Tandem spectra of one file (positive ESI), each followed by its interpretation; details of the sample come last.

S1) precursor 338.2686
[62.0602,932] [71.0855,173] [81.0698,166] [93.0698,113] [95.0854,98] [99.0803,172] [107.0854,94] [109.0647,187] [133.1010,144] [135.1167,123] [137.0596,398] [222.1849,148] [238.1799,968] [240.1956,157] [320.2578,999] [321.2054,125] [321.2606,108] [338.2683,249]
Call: Assigned ions: 320.2578 C20H34NO2+, 238.1799 C14H24NO2+. A weak lead: NAE 18:3;O, C20H35NO3, [M+H]+. Estimated probability 0.67. Elutes at 5.0 min.

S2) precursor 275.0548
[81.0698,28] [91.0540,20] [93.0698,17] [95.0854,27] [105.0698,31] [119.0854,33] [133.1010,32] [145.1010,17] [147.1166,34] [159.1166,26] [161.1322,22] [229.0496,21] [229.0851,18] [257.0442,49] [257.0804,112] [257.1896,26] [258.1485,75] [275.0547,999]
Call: Main product ions: 257.0442 C14H9O5+, 229.0496 C13H9O4+, 91.0540 C7H7+. Tentative composition C14H11O6+. Elutes at 5.0 min.

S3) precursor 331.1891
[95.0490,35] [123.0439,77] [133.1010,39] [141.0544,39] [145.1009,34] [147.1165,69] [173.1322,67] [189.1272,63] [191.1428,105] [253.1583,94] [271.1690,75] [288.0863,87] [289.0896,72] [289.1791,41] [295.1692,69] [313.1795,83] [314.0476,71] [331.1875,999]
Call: Losses from the precursor: H2O to 313.1795, 2 H2O to 295.1692, C2H2O to 289.1791, C2H4O2 to 271.1690. Low-mass fragments fit 173.1322 C13H17+, 147.1165 C11H15+, 141.0544 C7H9O3+, 133.1010 C10H13+, 123.0439 C7H7O2+. Elutes at 5.0 min.

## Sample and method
Species: Alternaria
Instrument: Q Exactive
Study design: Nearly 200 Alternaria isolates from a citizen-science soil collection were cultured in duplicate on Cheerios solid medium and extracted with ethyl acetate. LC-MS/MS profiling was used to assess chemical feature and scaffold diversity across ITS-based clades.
Material: fungal culture extract
Extract: ethyl acetate
Time: 3 weeks
Method: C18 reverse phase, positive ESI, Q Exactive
Dataset: Chemical and Genetic Fungal Diversity
